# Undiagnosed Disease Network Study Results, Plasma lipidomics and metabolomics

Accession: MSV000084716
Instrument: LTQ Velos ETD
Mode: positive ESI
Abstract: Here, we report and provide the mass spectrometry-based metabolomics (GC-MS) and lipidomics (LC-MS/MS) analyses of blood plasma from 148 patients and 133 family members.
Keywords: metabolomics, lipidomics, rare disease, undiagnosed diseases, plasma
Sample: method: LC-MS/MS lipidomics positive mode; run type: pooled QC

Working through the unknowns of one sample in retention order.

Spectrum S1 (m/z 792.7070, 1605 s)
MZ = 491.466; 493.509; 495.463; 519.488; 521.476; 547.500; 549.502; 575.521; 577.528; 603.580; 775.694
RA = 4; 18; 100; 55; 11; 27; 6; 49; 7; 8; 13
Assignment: Ion formula C49H94NO6+; adduct and structure open. This scan alone may not settle the call.

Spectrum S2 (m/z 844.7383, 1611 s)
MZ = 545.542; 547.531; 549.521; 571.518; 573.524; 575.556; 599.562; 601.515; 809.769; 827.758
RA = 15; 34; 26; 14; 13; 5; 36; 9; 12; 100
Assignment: Ion formula probably C53H98NO6+.

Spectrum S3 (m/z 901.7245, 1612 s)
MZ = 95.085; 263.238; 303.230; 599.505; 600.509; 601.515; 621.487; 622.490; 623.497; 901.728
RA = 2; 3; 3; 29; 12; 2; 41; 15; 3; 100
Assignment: Ion formula probably C57H98NaO6+.
Assigned peaks: 95.085 C7H11+ | 263.238 C18H31O+ | 303.230 C18H32NaO2+ | 599.505 C39H67O4+ | 601.515 C37H70NaO4+ | 901.728 C57H98NaO6+ precursor

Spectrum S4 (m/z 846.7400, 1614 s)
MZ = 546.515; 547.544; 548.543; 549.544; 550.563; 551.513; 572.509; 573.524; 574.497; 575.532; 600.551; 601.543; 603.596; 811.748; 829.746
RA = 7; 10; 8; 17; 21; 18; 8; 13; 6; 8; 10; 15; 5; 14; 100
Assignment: Ion formula probably C53H98NO6+. The selected precursor is its M+2 isotope peak.

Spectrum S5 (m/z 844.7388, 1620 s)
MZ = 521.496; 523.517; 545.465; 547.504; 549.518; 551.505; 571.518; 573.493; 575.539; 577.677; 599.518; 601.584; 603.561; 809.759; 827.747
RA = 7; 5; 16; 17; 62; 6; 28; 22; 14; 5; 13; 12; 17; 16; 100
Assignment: Ion formula probably C53H98NO6+. This scan alone may not settle the call. Much of the strong signal is not assigned to this ion.

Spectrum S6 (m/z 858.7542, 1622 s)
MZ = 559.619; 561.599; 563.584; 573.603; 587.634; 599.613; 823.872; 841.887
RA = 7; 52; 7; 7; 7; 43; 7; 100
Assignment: Ion formula probably C54H100NO6+. Much of the strong signal is not assigned to this ion.

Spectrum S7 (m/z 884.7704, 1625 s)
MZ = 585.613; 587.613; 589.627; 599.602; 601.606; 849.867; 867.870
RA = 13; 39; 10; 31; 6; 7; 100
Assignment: Ion formula probably C56H102NO6+. Much of the strong signal is not assigned to this ion.

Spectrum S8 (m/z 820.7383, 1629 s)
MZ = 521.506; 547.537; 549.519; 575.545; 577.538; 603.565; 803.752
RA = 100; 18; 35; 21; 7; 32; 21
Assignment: Ion formula C51H98NO6+; adduct and structure open. This scan alone may not settle the call.

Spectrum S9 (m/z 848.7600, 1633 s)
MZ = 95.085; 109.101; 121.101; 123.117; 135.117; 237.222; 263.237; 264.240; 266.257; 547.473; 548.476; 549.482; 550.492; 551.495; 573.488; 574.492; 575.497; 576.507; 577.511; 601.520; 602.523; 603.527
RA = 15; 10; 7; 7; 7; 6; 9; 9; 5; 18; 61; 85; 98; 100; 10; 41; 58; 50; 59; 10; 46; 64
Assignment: Ion formula C53H100NO6+; adduct and structure open. The selected precursor is its M+2 isotope peak.

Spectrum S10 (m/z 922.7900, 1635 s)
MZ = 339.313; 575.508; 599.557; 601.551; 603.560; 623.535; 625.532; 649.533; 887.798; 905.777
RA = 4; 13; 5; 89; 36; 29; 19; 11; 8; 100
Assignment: Ion formula probably C59H104NO6+.

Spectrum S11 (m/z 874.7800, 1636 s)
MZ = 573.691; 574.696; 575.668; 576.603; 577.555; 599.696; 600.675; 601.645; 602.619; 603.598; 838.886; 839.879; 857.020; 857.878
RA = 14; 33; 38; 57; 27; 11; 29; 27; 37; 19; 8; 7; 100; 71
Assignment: Ion formula probably C55H104NO6+. This scan alone may not settle the call.

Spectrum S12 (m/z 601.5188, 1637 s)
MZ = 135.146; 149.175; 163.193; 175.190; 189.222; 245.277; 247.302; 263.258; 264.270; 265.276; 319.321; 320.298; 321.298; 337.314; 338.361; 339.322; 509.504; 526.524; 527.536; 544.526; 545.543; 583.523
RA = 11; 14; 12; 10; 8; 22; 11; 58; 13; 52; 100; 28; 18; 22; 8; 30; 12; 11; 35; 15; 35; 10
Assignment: Ion formula probably C39H69O4+.

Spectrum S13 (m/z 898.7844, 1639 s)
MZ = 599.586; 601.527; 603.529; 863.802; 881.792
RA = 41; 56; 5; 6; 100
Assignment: Ion formula probably C57H104NO6+. This scan alone may not settle the call. Much of the strong signal is not assigned to this ion.

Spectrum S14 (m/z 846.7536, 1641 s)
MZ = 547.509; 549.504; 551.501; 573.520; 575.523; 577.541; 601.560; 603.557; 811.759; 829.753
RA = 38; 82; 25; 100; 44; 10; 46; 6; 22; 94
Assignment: Ion formula probably C53H100NO6+.

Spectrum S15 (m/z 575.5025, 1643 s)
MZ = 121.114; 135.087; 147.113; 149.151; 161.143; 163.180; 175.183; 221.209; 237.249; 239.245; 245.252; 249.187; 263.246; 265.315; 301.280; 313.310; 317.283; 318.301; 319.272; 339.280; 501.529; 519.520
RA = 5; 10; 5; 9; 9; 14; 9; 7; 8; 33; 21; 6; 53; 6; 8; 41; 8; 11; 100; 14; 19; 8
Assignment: Ion formula probably C37H67O4+. This scan alone may not settle the call.

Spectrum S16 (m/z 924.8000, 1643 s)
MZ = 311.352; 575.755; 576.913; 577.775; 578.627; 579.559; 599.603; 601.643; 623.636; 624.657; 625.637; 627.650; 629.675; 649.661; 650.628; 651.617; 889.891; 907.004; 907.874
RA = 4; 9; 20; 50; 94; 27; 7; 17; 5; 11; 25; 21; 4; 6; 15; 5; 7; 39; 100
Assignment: Ion formula probably C59H106NO6+.

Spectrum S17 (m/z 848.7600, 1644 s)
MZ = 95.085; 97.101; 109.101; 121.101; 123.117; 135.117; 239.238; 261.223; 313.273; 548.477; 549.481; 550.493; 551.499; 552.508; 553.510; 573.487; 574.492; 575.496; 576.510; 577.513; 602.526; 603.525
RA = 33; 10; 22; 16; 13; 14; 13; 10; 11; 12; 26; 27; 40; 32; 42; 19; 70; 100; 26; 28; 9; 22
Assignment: Ion formula C53H100NO6+; adduct and structure open. The selected precursor is its M+2 isotope peak.

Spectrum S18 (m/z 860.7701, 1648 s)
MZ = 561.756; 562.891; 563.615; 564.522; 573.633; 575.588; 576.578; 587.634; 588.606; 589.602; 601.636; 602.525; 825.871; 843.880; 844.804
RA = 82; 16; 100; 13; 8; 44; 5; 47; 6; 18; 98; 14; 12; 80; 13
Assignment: Ion formula probably C54H102NO6+.

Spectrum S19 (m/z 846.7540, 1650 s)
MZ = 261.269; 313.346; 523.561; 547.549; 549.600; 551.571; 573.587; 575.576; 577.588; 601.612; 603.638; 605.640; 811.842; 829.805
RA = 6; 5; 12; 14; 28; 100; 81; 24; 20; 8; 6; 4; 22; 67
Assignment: Ion formula probably C53H100NO6+.

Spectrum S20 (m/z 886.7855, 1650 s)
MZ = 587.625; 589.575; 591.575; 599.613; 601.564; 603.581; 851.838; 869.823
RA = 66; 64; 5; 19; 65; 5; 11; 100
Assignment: Ion formula probably C56H104NO6+.

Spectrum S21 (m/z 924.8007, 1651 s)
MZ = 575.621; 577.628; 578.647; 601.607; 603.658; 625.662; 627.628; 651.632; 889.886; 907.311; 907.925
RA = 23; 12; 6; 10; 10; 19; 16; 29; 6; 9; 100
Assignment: Ion formula probably C59H106NO6+. Much of the strong signal is not assigned to this ion.

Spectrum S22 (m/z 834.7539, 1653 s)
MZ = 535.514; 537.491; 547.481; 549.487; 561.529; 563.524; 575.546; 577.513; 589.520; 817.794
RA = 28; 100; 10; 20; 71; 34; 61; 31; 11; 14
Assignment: Ion formula probably C52H100NO6+.
